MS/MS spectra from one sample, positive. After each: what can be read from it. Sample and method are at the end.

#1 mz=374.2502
156.1001	36	C8H14NO2+
174.1104	66	C8H16NO3+
201.1209	42
262.1774	22	C16H24NO2+
279.1196	11
284.1823	14	C15H26NO4+ (C4H10O2 lost)
302.1926	21	C15H28NO5+ (C4H8O lost)
339.1401	14
356.2396	18	C19H34NO5+ (H2O lost)
374.2502	100	C19H36NO6+ (precursor)
Best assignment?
Best ion formula, uncertain: C19H36NO6+. A better scan would help confirm this. Estimated probability 0.81. Observed at 4.3 min.

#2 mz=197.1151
121.0634	4	C8H9O+ (C3H8O2 lost)
123.0790	5	C8H11O+ (C3H6O2 lost)
133.0996	59	C10H13+ (CH2O2 + H2O lost)
135.1152	41	C10H15+ (CH2O3 lost)
137.0580	10	C8H9O2+ (C3H8O lost)
137.0944	10	C9H13O+ (C2H4O2 lost)
151.1099	7	C10H15O+ (CH2O2 lost)
161.0941	31	C11H13O+ (2 H2O lost)
179.1044	100	C11H15O2+ (H2O lost)
197.1147	78	C11H17O3+ (precursor)
What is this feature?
Likely Loliolide, CC1(C)CC(O)CC2(C)OC(=O)C=C12 (C11H16O3, [M+H]+). Estimated probability 0.81. Observed at 4.4 min.
Ranked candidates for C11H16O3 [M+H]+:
  Loliolide, CC1(C)CC(O)CC2(C)OC(=O)C=C12, p=0.81
  other, p=0.19

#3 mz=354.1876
262.1039	8
276.1190	8	C15H18NO4+ (C3H10O2 lost)
294.1296	7	C15H20NO5+ (C3H8O lost)
294.1666	14	C16H24NO4+ (C2H4O2 lost)
304.1137	7
308.1819	72	C17H26NO4+ (CH2O2 lost)
322.1246	21
322.1595	8
336.1396	12
354.1865	100	C18H28NO6+ (precursor)
What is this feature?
C18H28NO6+; most likely C18H27NO6 as [M+H]+. No structure assigned. Estimated probability 0.83. Observed at 4.5 min.

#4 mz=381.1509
215.1041	27	C14H15O2+
243.0986	33	C15H15O3+
257.1139	31	C16H17O3+
275.1237	26	C16H19O4+
285.1085	30	C17H17O4+ (C2H8O4 lost)
303.1184	45	C17H19O5+ (C2H6O3 lost)
331.1118	26
349.1367	29
363.1375	42
381.1495	100	C19H25O8+ (precursor)
What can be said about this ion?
C19H25O8+; most likely C19H24O8 as [M+H]+. No structure assigned. Estimated probability 0.90. Observed at 4.5 min.

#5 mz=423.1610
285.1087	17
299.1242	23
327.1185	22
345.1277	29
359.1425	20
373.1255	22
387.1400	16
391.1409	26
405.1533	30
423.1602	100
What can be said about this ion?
C21H27O9+; most likely C21H26O9 as [M+H]+. No structure assigned. Observed at 4.6 min.

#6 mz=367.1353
201.0885	21	C13H13O2+
215.1040	23	C14H15O2+
229.0832	23	C14H13O3+
243.0986	22	C15H15O3+
247.0932	22	C14H15O4+
261.1086	23	C15H17O4+
289.1026	35
317.0974	20	C17H17O6+ (CH6O2 lost)
349.1220	24
367.1336	100	C18H23O8+ (precursor)
Which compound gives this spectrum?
C18H23O8+; most likely C18H22O8 as [M+H]+. No structure assigned. Estimated probability 0.87. Observed at 4.6 min.

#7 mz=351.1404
213.0885	18	C14H13O2+
227.1040	22	C15H15O2+
231.0990	25	C14H15O3+
245.1140	26	C15H17O3+
273.1085	36	C16H17O4+ (C2H6O3 lost)
291.1164	22
301.1021	21
305.1346	24	C17H21O5+ (CH2O2 lost)
333.1279	27
351.1383	100	C18H23O7+ (precursor)
Identity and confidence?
C18H23O7+; most likely C18H22O7 as [M+H]+. No structure assigned. Estimated probability 0.73. Observed at 4.6 min.

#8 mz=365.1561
227.1039	30	C15H15O2+
245.1141	27	C15H17O3+
259.1294	30	C16H19O3+
269.1137	27	C17H17O3+ (C2H8O4 lost)
287.1237	45	C17H19O4+ (C2H6O3 lost)
301.1149	27
333.1451	36
347.1425	39
347.2285	96
365.1558	100	C19H25O7+ (precursor)
Annotation?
C19H25O7+; most likely C19H24O7 as [M+H]+. No structure assigned. Estimated probability 0.91. Observed at 4.6 min.
Ranked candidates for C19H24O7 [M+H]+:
  Nagilactone B, CC(C)c1oc(=O)cc2c1C(O)C1OC(=O)C3(C)CC(O)C(O)C2(C)C13, p=0.17
  CC(=O)OCC(=O)C1(O)CCC2C3CCC(=O)C(C=O)C3C(=O)CC21C, p=0.03
  other, p=0.80

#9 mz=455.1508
331.1135	30	C18H19O6+
359.1078	34	C19H19O7+ (C2H8O4 lost)
359.1444	30	C20H23O6+ (CH4O5 lost)
377.1178	44	C19H21O8+ (C2H6O3 lost)
387.1376	27
405.1143	38	C20H21O9+ (CH6O2 lost)
405.1505	30
423.1199	35
437.1769	26
455.1479	100	C21H27O11+ (precursor)
What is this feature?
C21H27O11+; most likely C21H26O11 as [M+H]+. No structure assigned. Estimated probability 0.85. Observed at 4.6 min.

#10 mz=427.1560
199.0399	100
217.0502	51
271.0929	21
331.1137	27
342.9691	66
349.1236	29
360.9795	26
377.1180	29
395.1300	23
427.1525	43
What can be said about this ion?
Best ion formula, uncertain: C20H27O10+. Observed at 4.6 min.

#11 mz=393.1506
255.0985	18	C16H15O3+
269.1141	19	C17H17O3+
287.1238	17	C17H19O4+
297.1081	16	C18H17O4+ (C2H8O4 lost)
315.1183	26	C18H19O5+ (C2H6O3 lost)
343.1111	17
361.1346	27
361.1716	18
375.1406	29	C20H23O7+ (H2O lost)
393.1499	100	C20H25O8+ (precursor)
What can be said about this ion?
C20H25O8+; most likely C20H24O8 as [M+H]+. No structure assigned. Estimated probability 0.86. Observed at 4.7 min.

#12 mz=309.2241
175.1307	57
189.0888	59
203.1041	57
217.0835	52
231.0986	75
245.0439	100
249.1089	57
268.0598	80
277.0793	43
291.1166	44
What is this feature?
Ion formula C15H33O6+; adduct and structure open. A better scan would help confirm this. Much of the strong signal is not assigned to this ion. Observed at 4.7 min.

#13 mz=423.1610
285.1085	18	C17H17O4+
299.1242	19	C18H19O4+
327.1187	21	C19H19O5+ (C2H8O4 lost)
345.1281	29	C19H21O6+ (C2H6O3 lost)
363.1418	17
373.1219	23
387.1399	17	C21H23O7+ (2 H2O lost)
391.1394	29
405.1513	30
423.1596	100	C21H27O9+ (precursor)
What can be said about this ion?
C21H27O9+; most likely C21H26O9 as [M+H]+. No structure assigned. Estimated probability 0.84. Observed at 4.7 min.

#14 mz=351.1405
227.1039	20	C15H15O2+
231.0988	27	C14H15O3+
245.1140	29	C15H17O3+
273.1086	33	C16H17O4+ (C2H6O3 lost)
291.1167	25
301.1029	21	C17H17O5+ (CH6O2 lost)
305.1340	20	C17H21O5+ (CH2O2 lost)
333.1281	31
333.1642	22
351.1385	100	C18H23O7+ (precursor)
Which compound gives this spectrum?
C18H23O7+; most likely C18H22O7 as [M+H]+. No structure assigned. Estimated probability 0.89. Observed at 4.7 min.

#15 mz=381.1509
215.1040	27	C14H15O2+
243.0984	30	C15H15O3+
257.1139	29	C16H17O3+
275.1241	25	C16H19O4+
285.1086	30	C17H17O4+ (C2H8O4 lost)
303.1182	41	C17H19O5+ (C2H6O3 lost)
331.1124	29
349.1363	27
363.1380	41
381.1490	100	C19H25O8+ (precursor)
Identity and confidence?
C19H25O8+; most likely C19H24O8 as [M+H]+. No structure assigned. Estimated probability 0.89. Observed at 4.7 min.

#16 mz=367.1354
229.1195	24	C15H17O2+
243.0985	23	C15H15O3+
247.0933	23	C14H15O4+
261.1087	26	C15H17O4+
267.1823	41
289.1028	32	C16H17O5+ (C2H6O3 lost)
307.1119	23
349.1226	27
349.1592	24
367.1329	100	C18H23O8+ (precursor)
Annotation?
C18H23O8+; most likely C18H22O8 as [M+H]+. No structure assigned. Estimated probability 0.87. Observed at 4.7 min.

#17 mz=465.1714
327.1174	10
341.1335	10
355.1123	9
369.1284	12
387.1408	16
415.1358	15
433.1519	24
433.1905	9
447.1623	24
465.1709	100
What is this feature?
C23H29O10+; most likely C23H28O10 as [M+H]+. No structure assigned. Observed at 4.7 min.

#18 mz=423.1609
285.1082	19	C17H17O4+
299.1242	19	C18H19O4+
327.1184	20	C19H19O5+ (C2H8O4 lost)
331.1116	15
345.1285	28	C19H21O6+ (C2H6O3 lost)
363.1407	16	C19H23O7+ (C2H4O2 lost)
373.1225	24
391.1389	23
405.1509	25	C21H25O8+ (H2O lost)
423.1593	100	C21H27O9+ (precursor)
Best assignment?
C21H27O9+; most likely C21H26O9 as [M+H]+. No structure assigned. Estimated probability 0.86. Observed at 4.8 min.

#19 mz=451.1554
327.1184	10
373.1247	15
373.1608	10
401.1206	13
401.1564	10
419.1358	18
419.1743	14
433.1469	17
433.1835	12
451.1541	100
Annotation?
Ion formula C22H27O10+; adduct and structure open. Observed at 4.8 min.

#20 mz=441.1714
285.1089	49
313.1037	43	C18H17O5+
331.1136	52	C18H19O6+
345.1292	75	C19H21O6+ (C2H8O4 lost)
363.1391	59	C19H23O7+ (C2H6O3 lost)
373.1235	43	C20H21O7+ (CH8O3 lost)
391.1348	65	C20H23O8+ (CH6O2 lost)
409.1471	42
423.1616	55
441.1679	100	C21H29O10+ (precursor)
Best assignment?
C21H29O10+; most likely C21H28O10 as [M+H]+. No structure assigned. Estimated probability 0.84. Observed at 4.8 min.

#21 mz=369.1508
231.0989	27	C14H15O3+
245.1140	25	C15H17O3+
259.0931	22	C15H15O4+
273.1088	27	C16H17O4+ (C2H8O4 lost)
277.1028	21	C15H17O5+ (C3H8O3 lost)
291.1190	36	C16H19O5+ (C2H6O3 lost)
309.1853	100
319.1130	29	C17H19O6+ (CH6O2 lost)
351.1387	22	C18H23O7+ (H2O lost)
369.1483	48	C18H25O8+ (precursor)
What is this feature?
C18H25O8+; most likely C18H24O8 as [M+H]+. No structure assigned. Estimated probability 0.85. Observed at 4.8 min.

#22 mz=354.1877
166.0843	9	C9H12NO2+
202.1201	15	C13H16NO+
203.1042	8	C13H15O2+
230.1144	7
234.1459	14	C14H20NO2+
262.1404	20	C15H20NO3+ (C3H8O3 lost)
294.1664	60	C16H24NO4+ (C2H4O2 lost)
322.1246	11
322.1604	9	C17H24NO5+ (CH4O lost)
354.1866	100	C18H28NO6+ (precursor)
Annotation?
C18H28NO6+; most likely C18H27NO6 as [M+H]+. No structure assigned. Estimated probability 0.89. Observed at 4.9 min.
Ranked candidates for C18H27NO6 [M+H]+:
  COC(=O)CC1C(C(C)=CC=CC(C)C(=O)OC)CNC1C(=O)OC (in silico), p=0.14
  other, p=0.86

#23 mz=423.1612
285.1084	16	C17H17O4+
299.1245	17	C18H19O4+
313.1031	15	C18H17O5+
327.1190	17	C19H19O5+ (C2H8O4 lost)
345.1286	25	C19H21O6+ (C2H6O3 lost)
373.1225	20
377.1547	15	C20H25O7+ (CH2O2 lost)
391.1373	19
405.1495	22	C21H25O8+ (H2O lost)
423.1579	100	C21H27O9+ (precursor)
Identity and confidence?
C21H27O9+; most likely C21H26O9 as [M+H]+. No structure assigned. Estimated probability 0.87. Observed at 4.9 min.

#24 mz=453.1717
297.1086	14
315.1189	15	C18H19O5+
343.1129	19	C19H19O6+
357.1288	20	C20H21O6+ (C2H8O4 lost)
361.1213	14
375.1391	25	C20H23O7+ (C2H6O3 lost)
403.1354	23
421.1496	21
435.1617	23
453.1693	100	C22H29O10+ (precursor)
Annotation?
C22H29O10+; most likely C22H28O10 as [M+H]+. No structure assigned. Estimated probability 0.89. Observed at 4.9 min.

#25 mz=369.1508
231.0989	44	C14H15O3+
259.0933	37	C15H15O4+
273.1089	43	C16H17O4+ (C2H8O4 lost)
277.1162	100
291.1193	54	C16H19O5+ (C2H6O3 lost)
305.1098	43
309.1435	64
319.1135	42	C17H19O6+ (CH6O2 lost)
337.1356	89
369.1492	58	C18H25O8+ (precursor)
What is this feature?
C18H25O8+; most likely C18H24O8 as [M+H]+. No structure assigned. Estimated probability 0.87. Observed at 4.9 min.

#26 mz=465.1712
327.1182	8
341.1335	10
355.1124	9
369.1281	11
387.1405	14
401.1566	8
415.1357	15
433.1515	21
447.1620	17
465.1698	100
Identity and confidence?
C23H29O10+; most likely C23H28O10 as [M+H]+. No structure assigned. Observed at 5.0 min.

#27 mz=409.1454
285.1085	16	C17H17O4+
299.1239	15	C18H19O4+
313.1398	14	C19H21O4+ (CH4O5 lost)
331.1133	23	C18H19O6+ (C2H6O3 lost)
349.1220	15
359.1067	14
377.1204	20
391.1346	17	C20H23O8+ (H2O lost)
391.1726	17
409.1432	100	C20H25O9+ (precursor)
What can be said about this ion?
C20H25O9+; most likely C20H24O9 as [M+H]+. No structure assigned. Estimated probability 0.86. Observed at 5.0 min.

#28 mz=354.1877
175.1096	21	C12H15O+
202.1201	15	C13H16NO+
203.1042	28	C13H15O2+
262.1031	12
262.1400	17	C15H20NO3+ (C3H8O3 lost)
294.1294	13	C15H20NO5+ (C3H8O lost)
294.1664	37	C16H24NO4+ (C2H4O2 lost)
322.1247	34
322.1601	14	C17H24NO5+ (CH4O lost)
354.1871	100	C18H28NO6+ (precursor)
Which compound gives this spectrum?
C18H28NO6+; most likely C18H27NO6 as [M+H]+. No structure assigned. Estimated probability 0.85. Observed at 5.0 min.

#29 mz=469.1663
313.1034	22
331.1132	26	C18H19O6+
359.1080	26	C19H19O7+
373.1243	31	C20H21O7+ (C2H8O4 lost)
373.1607	22	C21H25O6+ (CH4O5 lost)
391.1348	34	C20H23O8+ (C2H6O3 lost)
419.1295	37	C21H23O9+ (CH6O2 lost)
437.1423	31
451.1559	29	C22H27O10+ (H2O lost)
469.1637	100	C22H29O11+ (precursor)
What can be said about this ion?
Best ion formula, uncertain: C22H29O11+. Estimated probability 0.75. Observed at 5.0 min.

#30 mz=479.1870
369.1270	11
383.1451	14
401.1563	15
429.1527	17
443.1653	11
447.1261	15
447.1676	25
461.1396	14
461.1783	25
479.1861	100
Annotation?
Best ion formula, uncertain: C24H31O10+. Observed at 5.0 min.

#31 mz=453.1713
315.1191	14	C18H19O5+
329.1337	15	C19H21O5+
343.1131	20	C19H19O6+
357.1289	19	C20H21O6+ (C2H8O4 lost)
361.1219	13
375.1388	25	C20H23O7+ (C2H6O3 lost)
403.1346	24	C21H23O8+ (CH6O2 lost)
421.1476	25
435.1609	26	C22H27O9+ (H2O lost)
453.1689	100	C22H29O10+ (precursor)
What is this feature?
C22H29O10+; most likely C22H28O10 as [M+H]+. No structure assigned. Estimated probability 0.84. Observed at 5.0 min.

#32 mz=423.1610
285.1087	17	C17H17O4+
299.1241	14	C18H19O4+
313.1030	14	C18H17O5+
327.1188	16	C19H19O5+ (C2H8O4 lost)
345.1284	23	C19H21O6+ (C2H6O3 lost)
363.1378	16
373.1223	18
391.1361	21
405.1505	22	C21H25O8+ (H2O lost)
423.1588	100	C21H27O9+ (precursor)
Which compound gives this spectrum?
C21H27O9+; most likely C21H26O9 as [M+H]+. No structure assigned. Estimated probability 0.86. Observed at 5.0 min.

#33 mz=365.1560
227.1040	26	C15H15O2+
245.1142	24	C15H17O3+
259.1294	30	C16H19O3+
287.1242	43	C17H19O4+ (C2H6O3 lost)
301.1399	23	C18H21O4+ (CH2O2 + H2O lost)
305.1327	26
315.1171	25
333.1302	27	C18H21O6+ (CH4O lost)
347.1435	41
365.1544	100	C19H25O7+ (precursor)
Annotation?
C19H25O7+; most likely C19H24O7 as [M+H]+. No structure assigned. Estimated probability 0.86. Observed at 5.0 min.

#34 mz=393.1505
255.0982	16	C16H15O3+
269.1140	16	C17H17O3+
287.1241	18	C17H19O4+
301.1387	15
315.1189	28	C18H19O5+ (C2H6O3 lost)
333.1271	17
343.1127	15	C19H19O6+ (CH6O2 lost)
361.1258	18
375.1400	24	C20H23O7+ (H2O lost)
393.1484	100	C20H25O8+ (precursor)
What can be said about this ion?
C20H25O8+; most likely C20H24O8 as [M+H]+. No structure assigned. Estimated probability 0.86. Observed at 5.0 min.

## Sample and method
Listed for the study as a whole: Synechococcus, environmental samples
Instrument: Orbitrap Fusion
Preparation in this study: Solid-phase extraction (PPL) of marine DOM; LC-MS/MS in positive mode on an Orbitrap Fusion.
Material: algal extract diluted in marine DOM
Method: positive mode MS2, Orbitrap Fusion
Study: DOM Interlab-LCMS 2021 - lab20
Repository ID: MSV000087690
